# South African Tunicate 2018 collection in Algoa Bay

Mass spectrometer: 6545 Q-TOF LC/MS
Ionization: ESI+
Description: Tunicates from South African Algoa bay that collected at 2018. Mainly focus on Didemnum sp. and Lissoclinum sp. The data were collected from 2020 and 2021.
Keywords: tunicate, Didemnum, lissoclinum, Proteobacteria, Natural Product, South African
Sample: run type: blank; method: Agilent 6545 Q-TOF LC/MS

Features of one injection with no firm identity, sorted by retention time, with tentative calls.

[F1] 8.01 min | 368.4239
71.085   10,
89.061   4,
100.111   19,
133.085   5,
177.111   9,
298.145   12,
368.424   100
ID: Composition C25H54N+; not identified further. This scan alone may not settle the call.

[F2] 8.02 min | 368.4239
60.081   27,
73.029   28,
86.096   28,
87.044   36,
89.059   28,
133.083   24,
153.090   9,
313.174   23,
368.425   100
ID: Composition C25H54N+; not identified further. This scan alone may not settle the call.

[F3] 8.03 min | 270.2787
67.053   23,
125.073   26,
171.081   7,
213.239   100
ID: Best ion formula, uncertain: C17H36NO+. Some main peaks are unassigned, so the spectrum may be mixed.

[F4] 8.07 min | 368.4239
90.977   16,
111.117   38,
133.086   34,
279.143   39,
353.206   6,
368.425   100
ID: Composition C25H54N+; not identified further. This scan alone may not settle the call.

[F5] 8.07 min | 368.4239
57.070   31 C4H9+,
60.080   100 C3H10N+,
71.086   87 C5H11+,
89.059   20,
131.094   4,
159.103   31
ID: Tentatively docosyl(trimethyl)azanium, CCCCCCCCCCCCCCCCCCCCCC[N+](C)(C)C or a related isomer (C25H54N, [M]+). Likely class: Organonitrogen compounds. (p = 0.52).
Ranked candidates for C25H54N [M]+: docosyl(trimethyl)azanium, CCCCCCCCCCCCCCCCCCCCCC[N+](C)(C)C: 43%; none of these: 57%

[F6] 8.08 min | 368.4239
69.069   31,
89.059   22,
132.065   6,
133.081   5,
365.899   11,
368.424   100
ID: Composition C25H54N+; not identified further. This scan alone may not settle the call.

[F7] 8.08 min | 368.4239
57.070   22 C4H9+,
60.081   100 C3H10N+,
85.102   12,
159.114   11,
281.049   9,
312.104   15,
368.428   38 precursor
ID: Tentatively docosyl(trimethyl)azanium, CCCCCCCCCCCCCCCCCCCCCC[N+](C)(C)C or a related isomer (C25H54N, [M]+). (p = 0.52).
Ranked candidates for C25H54N [M]+: docosyl(trimethyl)azanium, CCCCCCCCCCCCCCCCCCCCCC[N+](C)(C)C: 44%; none of these: 56%

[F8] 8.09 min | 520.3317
71.084   53,
89.059   94 C4H9O2+ (*CCOCCO),
133.085   49 C6H13O3+ (*CCOCCOCCO),
141.050   20,
175.096   59 C8H15O4+,
177.111   100 C8H17O4+ (*CCOCCOCCOCCO),
194.137   65,
266.169   13,
271.262   15 C17H35O2+,
401.048   15,
415.250   10,
503.295   31,
505.309   17,
506.325   27
ID: [M+NH4]+ of C22H46O12, probably undecaethylene glycol, OCCOCCOCCOCCOCCOCCOCCOCCOCCOCCOCCO. (p = 0.87).
Ranked candidates for C22H46O12 [M+NH4]+: undecaethylene glycol, OCCOCCOCCOCCOCCOCCOCCOCCOCCOCCOCCO: 87%; none of these: 13%

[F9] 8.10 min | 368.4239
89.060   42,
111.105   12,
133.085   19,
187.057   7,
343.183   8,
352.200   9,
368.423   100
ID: Composition C25H54N+; not identified further. This scan alone may not settle the call.

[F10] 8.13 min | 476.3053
89.059   100 C4H9O2+,
111.068   20,
133.086   91 C6H13O3+,
219.123   15 C10H19O5+,
265.164   31,
281.265   18,
301.116   11,
362.254   41 C18H36NO6+,
417.257   20
ID: Best ion formula, uncertain: C20H46NO11+. (p = 0.75)

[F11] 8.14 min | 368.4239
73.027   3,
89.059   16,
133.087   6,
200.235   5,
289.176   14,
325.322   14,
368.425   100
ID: Composition C25H54N+; not identified further. This scan alone may not settle the call.

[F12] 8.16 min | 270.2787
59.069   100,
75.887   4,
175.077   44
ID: Best ion formula, uncertain: C17H36NO+. Some main peaks are unassigned, so the spectrum may be mixed.

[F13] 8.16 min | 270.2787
58.064   100 C3H8N+,
133.878   3,
171.101   25,
193.097   15
ID: Best ion formula, uncertain: C17H36NO+. (p = 0.75)

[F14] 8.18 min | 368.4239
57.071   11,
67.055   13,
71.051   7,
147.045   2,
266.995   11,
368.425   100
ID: Composition C25H54N+; not identified further. This scan alone may not settle the call.

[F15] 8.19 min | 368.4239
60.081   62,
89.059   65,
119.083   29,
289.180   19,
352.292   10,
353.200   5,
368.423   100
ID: Composition C25H54N+; not identified further. This scan alone may not settle the call.

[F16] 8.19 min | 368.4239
60.081   100 C3H10N+,
73.027   13,
89.059   11,
153.143   6,
159.082   16,
199.109   12,
216.131   5,
306.093   8,
324.329   6,
368.422   7 precursor
ID: Likely docosyl(trimethyl)azanium, CCCCCCCCCCCCCCCCCCCCCC[N+](C)(C)C or a close isomer (C25H54N, [M]+). Likely class: Organonitrogen compounds. This scan alone may not settle the call. (p = 0.73).
Ranked candidates for C25H54N [M]+: docosyl(trimethyl)azanium, CCCCCCCCCCCCCCCCCCCCCC[N+](C)(C)C: 73%; none of these: 27%

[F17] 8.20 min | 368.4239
55.054   27 C4H7+,
56.058   23,
60.081   100 C3H10N+,
61.082   4
ID: Best ion formula, uncertain: C25H54N+. (p = 0.58)

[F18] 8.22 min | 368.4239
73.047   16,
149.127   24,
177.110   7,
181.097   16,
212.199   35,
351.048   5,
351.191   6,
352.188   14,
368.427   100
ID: Composition C25H54N+; not identified further. This scan alone may not settle the call.

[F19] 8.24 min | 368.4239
57.070   15 C4H9+,
58.072   20,
60.081   100 C3H10N+,
71.085   13 C5H11+,
83.085   25 C6H11+,
120.091   29,
281.149   6,
368.421   17 precursor
ID: Tentatively docosyl(trimethyl)azanium, CCCCCCCCCCCCCCCCCCCCCC[N+](C)(C)C or a related isomer (C25H54N, [M]+). Likely class: Organonitrogen compounds. (p = 0.52).
Ranked candidates for C25H54N [M]+: docosyl(trimethyl)azanium, CCCCCCCCCCCCCCCCCCCCCC[N+](C)(C)C: 42%; none of these: 58%

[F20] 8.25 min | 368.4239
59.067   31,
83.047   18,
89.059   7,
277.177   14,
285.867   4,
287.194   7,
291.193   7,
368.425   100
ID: Composition C25H54N+; not identified further. This scan alone may not settle the call.

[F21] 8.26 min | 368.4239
51.026   3,
60.080   100 C3H10N+,
91.056   16,
182.089   16
ID: Likely docosyl(trimethyl)azanium, CCCCCCCCCCCCCCCCCCCCCC[N+](C)(C)C or a close isomer (C25H54N, [M]+). Likely class: Organonitrogen compounds. This scan alone may not settle the call. (p = 0.73).
Ranked candidates for C25H54N [M]+: docosyl(trimethyl)azanium, CCCCCCCCCCCCCCCCCCCCCC[N+](C)(C)C: 73%; none of these: 27%

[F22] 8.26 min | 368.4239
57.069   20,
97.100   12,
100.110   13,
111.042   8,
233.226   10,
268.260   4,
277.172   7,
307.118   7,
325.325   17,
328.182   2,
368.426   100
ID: Composition C25H54N+; not identified further. This scan alone may not settle the call.

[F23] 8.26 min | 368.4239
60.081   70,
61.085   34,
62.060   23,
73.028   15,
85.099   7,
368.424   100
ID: Composition C25H54N+; not identified further. This scan alone may not settle the call.

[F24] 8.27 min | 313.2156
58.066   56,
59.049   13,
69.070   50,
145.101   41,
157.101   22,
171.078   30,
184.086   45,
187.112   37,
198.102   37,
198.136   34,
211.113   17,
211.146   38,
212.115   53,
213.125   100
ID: Best ion formula, uncertain: C21H29O2+. This scan alone may not settle the call.

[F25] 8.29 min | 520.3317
60.051   30,
85.101   77 C6H13+,
89.059   100 C4H9O2+,
175.091   37,
177.115   50 C11H15NO+•,
210.110   38,
406.748   73,
503.310   18
ID: Best ion formula, uncertain: C22H50NO12+. (p = 0.69)

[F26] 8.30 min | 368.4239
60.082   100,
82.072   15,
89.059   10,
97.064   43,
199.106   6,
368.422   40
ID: Best ion formula, uncertain: C25H54N+. This scan alone may not settle the call.

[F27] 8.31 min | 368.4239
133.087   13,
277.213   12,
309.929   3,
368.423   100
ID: Best ion formula, uncertain: C25H54N+. This scan alone may not settle the call.

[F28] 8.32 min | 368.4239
85.101   20 C6H13+,
93.071   7,
117.091   4,
301.027   7,
368.424   100 precursor
ID: Tentatively docosyl(trimethyl)azanium, CCCCCCCCCCCCCCCCCCCCCC[N+](C)(C)C or a related isomer (C25H54N, [M]+). Likely class: Organonitrogen compounds. This scan alone may not settle the call. (p = 0.63).
Ranked candidates for C25H54N [M]+: docosyl(trimethyl)azanium, CCCCCCCCCCCCCCCCCCCCCC[N+](C)(C)C: 63%; none of these: 37%

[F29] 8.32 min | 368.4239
57.070   25 C4H9+,
58.042   39,
60.080   100 C3H10N+,
169.102   31,
368.419   16
ID: C25H54N+; most likely C25H54N as [M]+. No structure assigned. Likely class: Organonitrogen compounds. (p = 0.71).
Ranked candidates for C25H54N [M]+: docosyl(trimethyl)azanium, CCCCCCCCCCCCCCCCCCCCCC[N+](C)(C)C: 38%; none of these: 62%
